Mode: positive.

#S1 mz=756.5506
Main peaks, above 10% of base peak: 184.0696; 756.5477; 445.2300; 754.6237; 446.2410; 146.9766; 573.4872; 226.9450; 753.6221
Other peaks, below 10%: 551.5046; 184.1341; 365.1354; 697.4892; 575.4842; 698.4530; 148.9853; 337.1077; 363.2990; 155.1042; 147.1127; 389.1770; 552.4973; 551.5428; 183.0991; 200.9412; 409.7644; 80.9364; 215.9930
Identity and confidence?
Tentative composition C42H79NO8P+. A better scan would help confirm this. It comes off at 669 s.

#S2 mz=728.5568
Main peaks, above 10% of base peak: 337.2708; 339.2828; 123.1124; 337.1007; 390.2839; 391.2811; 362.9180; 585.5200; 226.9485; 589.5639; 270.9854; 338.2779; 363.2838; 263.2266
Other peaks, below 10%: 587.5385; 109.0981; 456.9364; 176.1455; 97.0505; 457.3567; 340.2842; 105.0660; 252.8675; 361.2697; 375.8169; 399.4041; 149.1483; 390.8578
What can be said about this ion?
The ion is C41H79NO7P+. It comes off at 788 s.

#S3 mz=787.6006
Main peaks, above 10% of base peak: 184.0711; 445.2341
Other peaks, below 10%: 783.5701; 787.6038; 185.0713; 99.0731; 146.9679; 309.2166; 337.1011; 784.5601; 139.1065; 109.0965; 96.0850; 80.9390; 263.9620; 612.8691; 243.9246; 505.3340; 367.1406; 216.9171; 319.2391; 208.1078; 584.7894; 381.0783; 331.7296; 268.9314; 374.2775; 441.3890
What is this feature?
The ion is C44H85NO8P+. What was isolated is the M+1 isotope of that ion. It comes off at 641 s.

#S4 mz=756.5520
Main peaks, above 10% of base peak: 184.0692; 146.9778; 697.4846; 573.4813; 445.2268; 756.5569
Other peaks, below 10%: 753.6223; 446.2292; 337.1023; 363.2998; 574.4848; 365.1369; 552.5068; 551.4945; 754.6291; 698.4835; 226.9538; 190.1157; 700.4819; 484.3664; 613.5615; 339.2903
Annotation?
Tentative composition C42H79NO8P+. It comes off at 636 s.

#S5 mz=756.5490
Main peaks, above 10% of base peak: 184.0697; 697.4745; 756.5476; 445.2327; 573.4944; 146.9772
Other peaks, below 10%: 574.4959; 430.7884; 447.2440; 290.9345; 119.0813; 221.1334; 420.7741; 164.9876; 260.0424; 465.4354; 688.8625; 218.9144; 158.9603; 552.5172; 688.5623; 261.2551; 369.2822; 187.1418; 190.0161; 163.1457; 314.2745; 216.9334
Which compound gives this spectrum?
Losses from the precursor: C3H9N to 697.4745. Fragments with one fitting formula: 119.0813 C4H11N2O2+. No formula scored well. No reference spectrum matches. It comes off at 732 s.

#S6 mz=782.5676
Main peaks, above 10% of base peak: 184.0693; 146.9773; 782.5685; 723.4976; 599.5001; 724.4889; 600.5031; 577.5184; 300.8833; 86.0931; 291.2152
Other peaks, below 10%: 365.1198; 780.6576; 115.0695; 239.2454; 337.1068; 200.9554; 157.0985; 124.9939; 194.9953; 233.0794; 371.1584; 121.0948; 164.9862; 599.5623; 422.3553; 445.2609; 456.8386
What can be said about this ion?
Tentative composition C44H81NO8P+. It comes off at 669 s.

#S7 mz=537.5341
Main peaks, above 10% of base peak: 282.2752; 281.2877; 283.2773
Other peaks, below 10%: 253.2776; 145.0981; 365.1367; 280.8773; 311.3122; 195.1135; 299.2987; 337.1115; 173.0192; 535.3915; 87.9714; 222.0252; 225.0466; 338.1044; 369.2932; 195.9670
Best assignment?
Tentative composition C34H69N2O2+. A better scan would help confirm this. Some main peaks are unassigned, so the spectrum may be mixed. It comes off at 626 s.

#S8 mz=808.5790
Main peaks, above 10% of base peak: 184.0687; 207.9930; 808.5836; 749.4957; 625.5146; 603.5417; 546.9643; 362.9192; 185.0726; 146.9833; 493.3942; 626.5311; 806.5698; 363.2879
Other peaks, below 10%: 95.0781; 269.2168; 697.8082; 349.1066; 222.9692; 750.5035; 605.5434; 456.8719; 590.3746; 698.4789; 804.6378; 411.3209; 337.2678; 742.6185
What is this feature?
Tentative composition C44H84NNaO8P+. It comes off at 790 s.

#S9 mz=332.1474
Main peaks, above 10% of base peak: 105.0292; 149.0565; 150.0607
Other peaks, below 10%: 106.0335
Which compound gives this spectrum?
Tentative composition C18H22NO5+. A better scan would help confirm this. Some main peaks are unassigned, so the spectrum may be mixed. It comes off at 687 s.

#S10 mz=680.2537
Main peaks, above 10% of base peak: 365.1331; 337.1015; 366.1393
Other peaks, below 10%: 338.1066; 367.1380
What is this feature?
Formula candidates: C32H42NO15+, score 0.72. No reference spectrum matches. It comes off at 757 s.

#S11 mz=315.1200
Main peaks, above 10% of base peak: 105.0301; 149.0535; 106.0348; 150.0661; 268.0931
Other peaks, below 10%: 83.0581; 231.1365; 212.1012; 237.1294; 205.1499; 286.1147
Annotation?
Tentative composition C18H19O5+. A better scan would help confirm this. Some main peaks are unassigned, so the spectrum may be mixed. It comes off at 627 s.

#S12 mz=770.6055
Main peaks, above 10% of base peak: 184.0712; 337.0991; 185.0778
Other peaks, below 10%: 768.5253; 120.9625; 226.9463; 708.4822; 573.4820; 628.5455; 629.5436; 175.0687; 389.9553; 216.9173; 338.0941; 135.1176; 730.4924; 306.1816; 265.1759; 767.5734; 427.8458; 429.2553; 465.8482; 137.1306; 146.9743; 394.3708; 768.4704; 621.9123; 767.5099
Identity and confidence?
Tentative composition C44H85NO7P+. It comes off at 613 s.

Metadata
Instrument: maXis
Study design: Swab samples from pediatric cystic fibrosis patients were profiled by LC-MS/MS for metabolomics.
Sample metadata: run type: pooled QC; method: maXis LC-MS/MS
Dataset: Pediatric CF samples
